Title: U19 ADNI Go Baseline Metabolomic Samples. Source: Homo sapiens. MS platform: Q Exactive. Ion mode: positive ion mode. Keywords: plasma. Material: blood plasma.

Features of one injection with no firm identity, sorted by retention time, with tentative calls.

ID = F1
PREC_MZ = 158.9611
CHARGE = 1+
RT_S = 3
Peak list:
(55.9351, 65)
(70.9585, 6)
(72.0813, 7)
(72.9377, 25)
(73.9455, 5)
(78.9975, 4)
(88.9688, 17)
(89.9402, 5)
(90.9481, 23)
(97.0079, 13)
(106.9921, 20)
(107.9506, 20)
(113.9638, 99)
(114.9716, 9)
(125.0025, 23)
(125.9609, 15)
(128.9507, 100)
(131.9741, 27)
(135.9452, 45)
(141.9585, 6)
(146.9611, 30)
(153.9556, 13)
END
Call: Reads as inorganic or metal-containing ion.

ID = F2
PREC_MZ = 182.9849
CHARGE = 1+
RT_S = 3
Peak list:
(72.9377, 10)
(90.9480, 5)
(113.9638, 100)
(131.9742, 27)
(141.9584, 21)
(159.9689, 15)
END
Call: Reads as inorganic or metal-containing ion.

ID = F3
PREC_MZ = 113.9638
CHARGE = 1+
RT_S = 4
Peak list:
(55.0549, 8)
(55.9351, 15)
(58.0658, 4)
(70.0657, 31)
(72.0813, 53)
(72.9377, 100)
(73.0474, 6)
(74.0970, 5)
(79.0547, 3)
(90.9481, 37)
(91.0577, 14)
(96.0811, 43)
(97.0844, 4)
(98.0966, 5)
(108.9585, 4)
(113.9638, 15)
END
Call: Reads as iron adduct ion (FeC2H4NO+). This scan alone may not settle the call.

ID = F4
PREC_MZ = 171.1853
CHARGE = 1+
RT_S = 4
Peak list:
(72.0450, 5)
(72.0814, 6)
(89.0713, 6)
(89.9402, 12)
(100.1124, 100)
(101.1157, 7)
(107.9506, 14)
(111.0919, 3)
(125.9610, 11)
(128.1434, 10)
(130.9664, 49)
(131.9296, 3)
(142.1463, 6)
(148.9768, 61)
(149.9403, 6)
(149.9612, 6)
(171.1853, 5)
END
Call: Composition C10H23N2+; not identified further. This scan alone may not settle the call. Some main peaks are unassigned, so the spectrum may be mixed.

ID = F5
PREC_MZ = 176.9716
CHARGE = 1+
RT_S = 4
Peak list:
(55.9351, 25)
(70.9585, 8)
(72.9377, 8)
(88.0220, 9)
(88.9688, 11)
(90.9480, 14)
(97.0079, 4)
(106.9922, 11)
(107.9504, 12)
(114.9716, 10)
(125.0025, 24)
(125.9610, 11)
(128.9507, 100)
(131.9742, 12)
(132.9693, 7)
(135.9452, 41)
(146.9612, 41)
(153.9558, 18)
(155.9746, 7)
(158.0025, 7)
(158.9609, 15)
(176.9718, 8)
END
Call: Reads as inorganic or metal-containing ion.

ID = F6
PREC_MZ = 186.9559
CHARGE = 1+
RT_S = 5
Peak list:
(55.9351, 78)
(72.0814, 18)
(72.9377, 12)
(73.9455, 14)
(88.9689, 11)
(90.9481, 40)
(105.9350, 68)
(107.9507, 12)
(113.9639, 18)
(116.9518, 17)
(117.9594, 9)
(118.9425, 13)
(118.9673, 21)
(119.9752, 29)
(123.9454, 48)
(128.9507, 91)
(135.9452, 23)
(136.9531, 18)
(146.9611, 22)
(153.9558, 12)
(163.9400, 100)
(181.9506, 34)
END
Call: Reads as inorganic or metal-containing ion.

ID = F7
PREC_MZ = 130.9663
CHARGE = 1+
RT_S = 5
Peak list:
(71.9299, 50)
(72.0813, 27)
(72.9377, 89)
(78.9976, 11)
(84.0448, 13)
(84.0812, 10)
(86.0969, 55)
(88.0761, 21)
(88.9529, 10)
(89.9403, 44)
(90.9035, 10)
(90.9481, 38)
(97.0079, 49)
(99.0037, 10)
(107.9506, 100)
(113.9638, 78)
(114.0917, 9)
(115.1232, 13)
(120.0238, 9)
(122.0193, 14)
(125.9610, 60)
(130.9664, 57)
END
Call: Reads as iron adduct ion (FeC2H5NO2+).

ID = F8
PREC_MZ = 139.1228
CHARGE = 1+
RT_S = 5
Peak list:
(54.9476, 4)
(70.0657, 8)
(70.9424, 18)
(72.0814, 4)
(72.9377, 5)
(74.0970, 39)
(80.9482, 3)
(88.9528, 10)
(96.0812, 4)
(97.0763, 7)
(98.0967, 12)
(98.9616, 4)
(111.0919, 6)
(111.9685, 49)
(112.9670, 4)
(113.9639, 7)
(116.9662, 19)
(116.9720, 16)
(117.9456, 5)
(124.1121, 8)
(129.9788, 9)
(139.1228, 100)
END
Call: Best ion formula, uncertain: C8H15N2+. This spectrum alone may not be enough to confirm it.

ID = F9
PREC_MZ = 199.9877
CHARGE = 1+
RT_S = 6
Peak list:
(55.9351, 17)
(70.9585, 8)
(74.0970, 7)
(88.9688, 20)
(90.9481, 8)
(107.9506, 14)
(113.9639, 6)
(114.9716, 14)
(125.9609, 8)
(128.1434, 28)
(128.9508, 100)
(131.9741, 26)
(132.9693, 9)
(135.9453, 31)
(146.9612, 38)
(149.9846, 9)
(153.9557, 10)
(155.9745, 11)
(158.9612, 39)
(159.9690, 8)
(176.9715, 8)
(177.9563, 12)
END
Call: Reads as inorganic or metal-containing ion.

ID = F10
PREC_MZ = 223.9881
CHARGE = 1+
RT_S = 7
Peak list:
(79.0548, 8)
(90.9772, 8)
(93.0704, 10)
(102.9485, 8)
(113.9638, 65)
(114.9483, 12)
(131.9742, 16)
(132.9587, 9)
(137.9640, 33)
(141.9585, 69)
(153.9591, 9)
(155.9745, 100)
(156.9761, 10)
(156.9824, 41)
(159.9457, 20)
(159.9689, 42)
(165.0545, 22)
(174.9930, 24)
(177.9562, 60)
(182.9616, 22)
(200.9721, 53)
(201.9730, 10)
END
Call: Reads as inorganic or metal-containing ion.

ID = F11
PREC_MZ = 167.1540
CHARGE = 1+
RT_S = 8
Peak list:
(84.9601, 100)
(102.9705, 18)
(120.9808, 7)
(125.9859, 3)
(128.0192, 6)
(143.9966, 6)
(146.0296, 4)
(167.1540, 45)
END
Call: Best ion formula, uncertain: C10H19N2+. This spectrum alone may not be enough to confirm it. Some main peaks are unassigned, so the spectrum may be mixed.

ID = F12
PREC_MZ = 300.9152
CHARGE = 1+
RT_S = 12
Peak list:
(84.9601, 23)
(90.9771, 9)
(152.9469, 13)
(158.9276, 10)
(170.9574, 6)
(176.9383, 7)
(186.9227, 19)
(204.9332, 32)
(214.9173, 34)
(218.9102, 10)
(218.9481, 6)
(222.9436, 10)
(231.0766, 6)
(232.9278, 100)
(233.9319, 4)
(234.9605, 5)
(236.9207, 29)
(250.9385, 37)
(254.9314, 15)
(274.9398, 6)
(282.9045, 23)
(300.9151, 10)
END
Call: Reads as inorganic or metal-containing ion.

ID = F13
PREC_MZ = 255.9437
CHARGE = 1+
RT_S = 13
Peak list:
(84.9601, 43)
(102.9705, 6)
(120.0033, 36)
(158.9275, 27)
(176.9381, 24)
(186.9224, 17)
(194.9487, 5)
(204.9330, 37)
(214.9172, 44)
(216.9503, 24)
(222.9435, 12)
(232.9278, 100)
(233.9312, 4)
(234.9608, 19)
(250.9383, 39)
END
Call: Reads as inorganic or metal-containing ion.

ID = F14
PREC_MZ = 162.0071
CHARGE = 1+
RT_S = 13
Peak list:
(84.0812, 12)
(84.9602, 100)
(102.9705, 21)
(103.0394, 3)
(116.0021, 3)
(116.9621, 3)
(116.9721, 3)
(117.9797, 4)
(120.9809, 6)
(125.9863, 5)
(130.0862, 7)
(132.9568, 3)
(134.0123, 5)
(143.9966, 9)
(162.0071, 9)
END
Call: Reads as inorganic or metal-containing ion.

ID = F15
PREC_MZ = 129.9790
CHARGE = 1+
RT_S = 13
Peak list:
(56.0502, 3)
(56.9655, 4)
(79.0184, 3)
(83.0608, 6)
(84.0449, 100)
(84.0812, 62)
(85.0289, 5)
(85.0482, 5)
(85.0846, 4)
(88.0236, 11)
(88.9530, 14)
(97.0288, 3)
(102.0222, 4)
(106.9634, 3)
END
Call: Reads as nickel adduct ion (NiC3H6NO+). This scan alone may not settle the call.
